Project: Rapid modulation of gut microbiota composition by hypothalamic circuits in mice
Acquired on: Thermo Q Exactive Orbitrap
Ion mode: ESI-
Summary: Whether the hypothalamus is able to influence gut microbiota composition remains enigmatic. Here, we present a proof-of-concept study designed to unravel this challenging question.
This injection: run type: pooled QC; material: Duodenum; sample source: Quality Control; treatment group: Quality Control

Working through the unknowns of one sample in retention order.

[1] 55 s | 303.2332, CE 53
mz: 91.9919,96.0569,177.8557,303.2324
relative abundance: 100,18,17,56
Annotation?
Ion formula probably C20H31O2-. This scan alone may not settle the call. Much of the strong signal is not assigned to this ion.

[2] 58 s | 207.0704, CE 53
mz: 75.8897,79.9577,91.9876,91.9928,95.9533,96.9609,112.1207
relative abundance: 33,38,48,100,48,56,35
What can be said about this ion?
Likely inorganic or metal-containing ion. This scan alone may not settle the call.

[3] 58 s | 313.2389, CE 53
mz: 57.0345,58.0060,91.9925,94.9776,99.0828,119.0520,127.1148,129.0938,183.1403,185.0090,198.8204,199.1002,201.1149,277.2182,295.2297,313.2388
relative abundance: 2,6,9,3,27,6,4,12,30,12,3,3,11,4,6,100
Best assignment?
Precursor loses H2O to 295.2297, 2 H2O to 277.2182. Ion formula C18H33O4-; adduct and structure open.

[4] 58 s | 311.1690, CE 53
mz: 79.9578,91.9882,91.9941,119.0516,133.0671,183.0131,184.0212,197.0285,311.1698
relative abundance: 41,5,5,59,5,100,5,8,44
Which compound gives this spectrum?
Likely C11-LAS, CCCCCCC(CCCC)c1ccc(S(=O)(=O)O)cc1 or a close isomer (C17H28O3S, [M-H]-). The spectrum may be mixed.
Ranked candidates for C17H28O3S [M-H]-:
  4-undecan-3-ylbenzenesulfonic acid, CCCCCCCCC(CC)c1ccc(S(=O)(=O)O)cc1: 0.10
  C11-LAS, CCCCCCC(CCCC)c1ccc(S(=O)(=O)O)cc1: 0.07
  4-undecan-6-ylbenzenesulfonic acid, CCCCCC(CCCCC)c1ccc(S(=O)(=O)O)cc1: 0.05
  4-undecan-2-ylbenzenesulfonic acid, CCCCCCCCCC(C)c1ccc(S(=O)(=O)O)cc1: 0.04
  none of these: 0.74

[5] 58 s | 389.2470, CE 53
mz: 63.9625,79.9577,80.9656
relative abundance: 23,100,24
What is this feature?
Tentative formulas, best first: C19H37N2O4S- (score 0.26, explains 72%). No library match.

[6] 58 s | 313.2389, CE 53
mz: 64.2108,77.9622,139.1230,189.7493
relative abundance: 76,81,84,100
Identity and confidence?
Ion formula C18H33O4-; adduct and structure open. This scan alone may not settle the call. Much of the strong signal is not assigned to this ion.

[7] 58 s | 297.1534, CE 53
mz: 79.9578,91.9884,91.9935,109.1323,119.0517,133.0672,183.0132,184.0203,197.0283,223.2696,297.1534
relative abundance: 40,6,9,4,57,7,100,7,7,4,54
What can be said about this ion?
Tentatively 4-decan-3-ylbenzenesulfonic acid, CCCCCCCC(CC)c1ccc(S(=O)(=O)O)cc1 or a related isomer (C16H26O3S, [M-H]-). Likely class: Benzene and substituted derivatives.
Ranked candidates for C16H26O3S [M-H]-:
  4-decan-3-ylbenzenesulfonic acid, CCCCCCCC(CC)c1ccc(S(=O)(=O)O)cc1: 0.26
  4-decan-5-ylbenzenesulfonic acid, CCCCCC(CCCC)c1ccc(S(=O)(=O)O)cc1: 0.13
  C10-LAS, CCCCCCC(CCC)c1ccc(S(=O)(=O)O)cc1: 0.10
  4-decan-2-ylbenzenesulfonic acid, CCCCCCCCC(C)c1ccc(S(=O)(=O)O)cc1: 0.09
  none of these: 0.42

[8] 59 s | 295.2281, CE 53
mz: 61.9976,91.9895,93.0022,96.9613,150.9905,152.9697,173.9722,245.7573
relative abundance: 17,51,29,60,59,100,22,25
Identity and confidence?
Ion formula probably C18H31O3-. This scan alone may not settle the call. Much of the strong signal is not assigned to this ion.

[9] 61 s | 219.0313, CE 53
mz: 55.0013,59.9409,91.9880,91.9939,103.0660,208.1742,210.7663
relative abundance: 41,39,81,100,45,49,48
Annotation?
Likely inorganic or metal-containing ion. This scan alone may not settle the call.

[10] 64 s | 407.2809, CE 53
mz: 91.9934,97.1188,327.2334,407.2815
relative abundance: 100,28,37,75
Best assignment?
Ion formula probably C24H39O5-. This ion alone may not settle the call. Much of the strong signal is not assigned to this ion.

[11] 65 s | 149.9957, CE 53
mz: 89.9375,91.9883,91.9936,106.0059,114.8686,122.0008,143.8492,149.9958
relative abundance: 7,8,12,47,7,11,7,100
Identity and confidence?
Precursor loses CO to 122.0008, CO2 to 106.0059. Formula: undetermined. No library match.

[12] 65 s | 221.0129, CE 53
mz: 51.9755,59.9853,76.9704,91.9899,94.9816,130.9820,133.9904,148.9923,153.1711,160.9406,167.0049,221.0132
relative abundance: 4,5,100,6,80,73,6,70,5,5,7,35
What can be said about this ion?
Likely inorganic or metal-containing ion.

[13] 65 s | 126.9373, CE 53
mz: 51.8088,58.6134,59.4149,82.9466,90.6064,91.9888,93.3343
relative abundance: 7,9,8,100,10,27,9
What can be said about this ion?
Likely inorganic or metal-containing ion. This scan alone may not settle the call.

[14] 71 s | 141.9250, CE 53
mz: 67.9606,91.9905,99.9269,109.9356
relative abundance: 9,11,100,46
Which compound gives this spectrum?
Likely inorganic or metal-containing ion. This scan alone may not settle the call.

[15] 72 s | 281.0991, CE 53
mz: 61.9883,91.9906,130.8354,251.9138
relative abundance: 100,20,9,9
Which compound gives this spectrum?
Ion formula probably C9H17N2O8-.

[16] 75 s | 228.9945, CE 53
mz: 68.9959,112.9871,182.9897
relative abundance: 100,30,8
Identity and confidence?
Ion formula probably C4H3F6O4-.

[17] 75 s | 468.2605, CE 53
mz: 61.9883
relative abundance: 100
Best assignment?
Ion formula probably C24H38NO8-. This scan alone may not settle the call.

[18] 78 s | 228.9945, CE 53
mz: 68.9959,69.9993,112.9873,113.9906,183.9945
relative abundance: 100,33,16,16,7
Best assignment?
Ion formula C4H3F6O4-; adduct and structure open. This scan alone may not settle the call.

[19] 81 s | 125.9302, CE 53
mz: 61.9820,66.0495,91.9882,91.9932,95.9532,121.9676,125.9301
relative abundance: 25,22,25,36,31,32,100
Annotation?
Likely inorganic or metal-containing ion. This scan alone may not settle the call.

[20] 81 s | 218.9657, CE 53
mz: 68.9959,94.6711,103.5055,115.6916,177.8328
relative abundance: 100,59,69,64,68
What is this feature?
Ion formula probably C3H2ClF6O2-. This scan alone may not settle the call. Much of the strong signal is not assigned to this ion.

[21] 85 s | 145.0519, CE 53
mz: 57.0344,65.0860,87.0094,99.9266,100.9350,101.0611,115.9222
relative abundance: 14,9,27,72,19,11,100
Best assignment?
Ion formula probably C7H5N4-. The call may need more than this one scan. Much of the strong signal is not assigned to this ion.

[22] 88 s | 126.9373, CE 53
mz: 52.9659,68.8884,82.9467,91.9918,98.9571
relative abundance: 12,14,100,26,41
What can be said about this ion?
Likely inorganic or metal-containing ion.

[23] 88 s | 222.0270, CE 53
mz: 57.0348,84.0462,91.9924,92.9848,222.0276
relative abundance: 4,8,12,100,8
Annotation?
Likely inorganic or metal-containing ion. This scan alone may not settle the call.

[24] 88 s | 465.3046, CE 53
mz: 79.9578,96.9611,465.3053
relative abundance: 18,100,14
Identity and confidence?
Likely cholesterol sulfate, CC(C)CCCC(C)C1CCC2C3CC=C4CC(OS(=O)(=O)O)CCC4(C)C3CCC12C or a close isomer (C27H46O4S, [M-H]-). This scan alone may not settle the call.
Ranked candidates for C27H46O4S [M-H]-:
  cholesterol sulfate, CC(C)CCCC(C)C1CCC2C3CC=C4CC(OS(=O)(=O)O)CCC4(C)C3CCC12C: 0.42
  none of these: 0.58

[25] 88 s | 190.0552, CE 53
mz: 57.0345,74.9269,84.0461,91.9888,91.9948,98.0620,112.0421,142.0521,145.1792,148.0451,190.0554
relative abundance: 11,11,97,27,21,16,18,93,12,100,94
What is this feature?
Precursor loses C2H2O to 148.0451, CH4S to 142.0521. Low-mass fragments fit 57.0345 C3H5O-. Formula: undetermined. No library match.
